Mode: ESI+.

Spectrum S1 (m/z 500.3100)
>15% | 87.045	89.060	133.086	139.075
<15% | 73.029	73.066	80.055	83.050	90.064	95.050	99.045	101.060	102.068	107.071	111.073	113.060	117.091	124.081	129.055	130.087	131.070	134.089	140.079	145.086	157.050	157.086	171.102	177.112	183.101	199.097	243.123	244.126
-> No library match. No confident formula. By mass alone: 101.060 C5H9O2+, 95.050 C6H7O+, 89.060 C4H9O2+, 87.045 C4H7O2+, 73.029 C3H5O2+. Often a marker: 89.060 (polyethylene glycol unit); isomers are possible. Observed at 570 s.

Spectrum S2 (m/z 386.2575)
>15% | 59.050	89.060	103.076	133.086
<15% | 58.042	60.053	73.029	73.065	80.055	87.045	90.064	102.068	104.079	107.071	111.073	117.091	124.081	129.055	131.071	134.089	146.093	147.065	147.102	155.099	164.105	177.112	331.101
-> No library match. No confident formula. By mass alone: 103.076 C5H11O2+, 89.060 C4H9O2+, 87.045 C4H7O2+, 73.029 C3H5O2+, 59.050 C3H7O+. Often a marker: 89.060 (polyethylene glycol unit); isomers are possible. Observed at 567 s.

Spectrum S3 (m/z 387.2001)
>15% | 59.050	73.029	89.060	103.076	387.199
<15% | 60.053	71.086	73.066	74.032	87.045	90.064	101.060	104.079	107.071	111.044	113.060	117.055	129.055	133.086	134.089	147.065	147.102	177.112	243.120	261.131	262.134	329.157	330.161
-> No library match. No confident formula. By mass alone: 103.076 C5H11O2+, 89.060 C4H9O2+, 73.029 C3H5O2+, 59.050 C3H7O+. Often a marker: 89.060 (polyethylene glycol unit); isomers are possible. Observed at 574 s.

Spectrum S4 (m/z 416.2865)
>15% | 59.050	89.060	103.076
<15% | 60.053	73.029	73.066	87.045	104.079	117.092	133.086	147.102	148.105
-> Likely COCCOCCOCCOCCOCCOCCOCCOCCOC (C18H38O9, [M+NH4]+). Likely class: Organooxygen compounds. Confidence 0.73. Observed at 569 s.
Candidates for C18H38O9 [M+NH4]+, with the chance of each: 0.73 COCCOCCOCCOCCOCCOCCOCCOCCOC; 0.27 other
Peaks: m/z 147.102 C7H15O3+ from *CCOCCOCCOC; m/z 103.076 C5H11O2+ from *CCOCCOC; m/z 89.060 C4H9O2+ from *COCCOC; m/z 59.050 C3H7O+

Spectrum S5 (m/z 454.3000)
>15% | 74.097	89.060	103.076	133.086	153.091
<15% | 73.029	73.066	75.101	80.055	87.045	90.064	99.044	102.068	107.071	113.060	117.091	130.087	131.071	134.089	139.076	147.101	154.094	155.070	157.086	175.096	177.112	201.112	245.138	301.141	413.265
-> Best ion formula, uncertain: C21H44NO9+. Confidence 0.51. Observed at 576 s.
Peaks: m/z 177.112 C8H17O4+; m/z 157.086 C8H13O3+; m/z 155.070 C8H11O3+; m/z 153.091 C9H13O2+; m/z 113.060 C6H9O2+; m/z 103.076 C5H11O2+; m/z 89.060 C4H9O2+; m/z 87.045 C4H7O2+; m/z 74.097 C4H12N+; m/z 73.029 C3H5O2+

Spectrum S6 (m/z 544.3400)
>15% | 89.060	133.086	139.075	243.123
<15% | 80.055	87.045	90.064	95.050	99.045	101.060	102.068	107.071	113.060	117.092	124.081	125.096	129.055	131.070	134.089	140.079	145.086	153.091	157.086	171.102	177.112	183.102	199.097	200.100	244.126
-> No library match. Tentative formulas, best first: C28H51NO7P+ 0.69. The first would be C28H50NO7P as [M+H]+. Assuming C28H51NO7P+: assigned ions: 199.097 C10H15O4+, 139.075 C8H11O2+, 113.060 C6H9O2+, 101.060 C5H9O2+, 95.050 C6H7O+, 87.045 C4H7O2+. Observed at 574 s.

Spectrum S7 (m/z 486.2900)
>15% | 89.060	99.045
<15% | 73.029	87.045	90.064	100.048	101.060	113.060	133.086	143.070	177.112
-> [M+NH4]+ of C21H40O11; best candidate, uncertain: C=CC(=O)OCCOCCOCCOCCOCCOCCOCCOCCOCCO. Confidence 0.66. Observed at 585 s.
Candidates for C21H40O11 [M+NH4]+, with the chance of each: 0.66 C=CC(=O)OCCOCCOCCOCCOCCOCCOCCOCCOCCO; 0.06 COC=C(C)C(=O)OCCOCCOCCOCCOCCOCCOCCOCCO; 0.28 other
Peaks: m/z 99.045 C5H7O2+; m/z 89.060 C4H9O2+

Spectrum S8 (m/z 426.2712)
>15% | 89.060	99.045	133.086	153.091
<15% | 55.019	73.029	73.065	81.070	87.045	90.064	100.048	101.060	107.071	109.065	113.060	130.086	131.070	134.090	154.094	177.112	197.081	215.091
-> [M+NH4]+ of C19H36O9; best candidate, uncertain: C#CCOCCOCCOCCOCCOCCOCCOCCOCCO. Confidence 0.61. Observed at 576 s.
Candidates for C19H36O9 [M+NH4]+, with the chance of each: 0.61 C#CCOCCOCCOCCOCCOCCOCCOCCOCCO; 0.39 other
Peaks: m/z 177.112 C8H17O4+; m/z 153.091 C9H13O2+; m/z 99.045 C5H7O2+; m/z 89.060 C4H9O2+; m/z 87.045 C4H7O2+

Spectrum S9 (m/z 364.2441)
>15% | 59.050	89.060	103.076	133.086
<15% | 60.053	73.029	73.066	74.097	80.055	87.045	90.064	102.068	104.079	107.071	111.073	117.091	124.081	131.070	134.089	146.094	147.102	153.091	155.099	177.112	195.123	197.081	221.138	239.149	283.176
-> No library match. Tentative formulas, best first: C16H34N3O6+ 0.28. By mass alone: 103.076 C5H11O2+, 89.060 C4H9O2+, 87.045 C4H7O2+, 73.029 C3H5O2+, 59.050 C3H7O+. Often a marker: 89.060 (polyethylene glycol unit); isomers are possible. Observed at 563 s.

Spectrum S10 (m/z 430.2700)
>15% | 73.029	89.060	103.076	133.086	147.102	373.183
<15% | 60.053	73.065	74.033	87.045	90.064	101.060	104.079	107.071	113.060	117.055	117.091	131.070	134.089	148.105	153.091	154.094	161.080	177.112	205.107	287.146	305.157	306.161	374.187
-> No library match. No confident formula. By mass alone: 103.076 C5H11O2+, 101.060 C5H9O2+, 89.060 C4H9O2+, 73.029 C3H5O2+. Often a marker: 89.060 (polyethylene glycol unit); isomers are possible. Observed at 581 s.

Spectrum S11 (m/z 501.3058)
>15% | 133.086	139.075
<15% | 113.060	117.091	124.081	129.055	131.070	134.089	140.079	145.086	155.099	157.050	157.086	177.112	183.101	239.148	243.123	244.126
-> Best ion formula, uncertain: C26H45O9+. Confidence 0.51. Observed at 569 s.
Peaks: m/z 177.112 C8H17O4+; m/z 145.086 C7H13O3+; m/z 139.075 C8H11O2+

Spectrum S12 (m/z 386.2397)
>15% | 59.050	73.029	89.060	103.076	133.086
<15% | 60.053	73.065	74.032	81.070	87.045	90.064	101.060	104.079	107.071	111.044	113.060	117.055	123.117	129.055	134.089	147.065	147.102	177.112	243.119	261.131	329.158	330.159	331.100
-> Best ion formula, uncertain: C16H36NO9+. Confidence 0.75. Observed at 576 s.
Peaks: m/z 147.102 C7H15O3+; m/z 147.065 C6H11O4+; m/z 129.055 C6H9O3+; m/z 117.055 C5H9O3+; m/z 113.060 C6H9O2+; m/z 103.076 C5H11O2+; m/z 101.060 C5H9O2+; m/z 89.060 C4H9O2+; m/z 87.045 C4H7O2+; m/z 73.029 C3H5O2+; m/z 59.050 C3H7O+

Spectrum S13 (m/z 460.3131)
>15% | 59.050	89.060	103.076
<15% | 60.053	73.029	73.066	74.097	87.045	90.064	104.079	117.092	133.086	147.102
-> [M+NH4]+ of C20H42O10; a weak lead is COCCOCCOCCOCCOCCOCCOCCOCCOCCOC or something close to it. Likely class: Organooxygen compounds. Confidence 0.50. Observed at 574 s.
Candidates for C20H42O10 [M+NH4]+, with the chance of each: 0.39 COCCOCCOCCOCCOCCOCCOCCOCCOCCOC; 0.03 COCCOCCOCCOCCCOCCOCCOCCOCCOCCO (in silico); 0.58 other
Peaks: m/z 147.102 C7H15O3+; m/z 103.076 C5H11O2+; m/z 89.060 C4H9O2+; m/z 59.050 C3H7O+

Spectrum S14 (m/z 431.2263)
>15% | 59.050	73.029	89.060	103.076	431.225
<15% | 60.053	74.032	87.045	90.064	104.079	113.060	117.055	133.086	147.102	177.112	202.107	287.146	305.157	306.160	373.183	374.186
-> [M+Na]+ of C19H36O9; best candidate, uncertain: C#CCOCCOCCOCCOCCOCCOCCOCCOCCO. Another ion of the same compound would help confirm this. Confidence 0.57. Observed at 581 s.
Peaks: m/z 431.225 C19H36NaO9+ (precursor); m/z 373.183 C16H30NaO8+; m/z 305.157 C12H26NaO7+; m/z 287.146 C12H24NaO6+; m/z 147.102 C7H15O3+; m/z 103.076 C5H11O2+; m/z 89.060 C4H9O2+; m/z 73.029 C3H5O2+; m/z 59.050 C3H7O+

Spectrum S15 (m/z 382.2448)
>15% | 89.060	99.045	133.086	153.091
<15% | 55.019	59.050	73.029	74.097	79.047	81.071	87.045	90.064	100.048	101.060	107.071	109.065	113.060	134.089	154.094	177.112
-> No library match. Tentative formulas, best first: C17H36NO8+ 0.55. The first would be C17H32O8 as [M+NH4]+. Assuming C17H36NO8+: fragment formulas: 153.091 C9H13O2+, 113.060 C6H9O2+, 101.060 C5H9O2+, 99.045 C5H7O2+, 89.060 C4H9O2+, 55.019 C3H3O+. Observed at 575 s.

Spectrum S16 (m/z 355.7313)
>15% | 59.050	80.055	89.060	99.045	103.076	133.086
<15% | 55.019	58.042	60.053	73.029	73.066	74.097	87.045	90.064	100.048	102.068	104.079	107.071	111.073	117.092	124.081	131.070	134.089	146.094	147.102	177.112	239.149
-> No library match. No confident formula. By mass alone: 103.076 C5H11O2+, 99.045 C5H7O2+, 89.060 C4H9O2+, 87.045 C4H7O2+, 73.029 C3H5O2+, 59.050 C3H7O+. Often a marker: 89.060 (polyethylene glycol unit); isomers are possible. Observed at 565 s.

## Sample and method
Species: Theonella swinhoei
Acquired on: Q Exactive
Sample: strain: yellow chemotype
Dataset: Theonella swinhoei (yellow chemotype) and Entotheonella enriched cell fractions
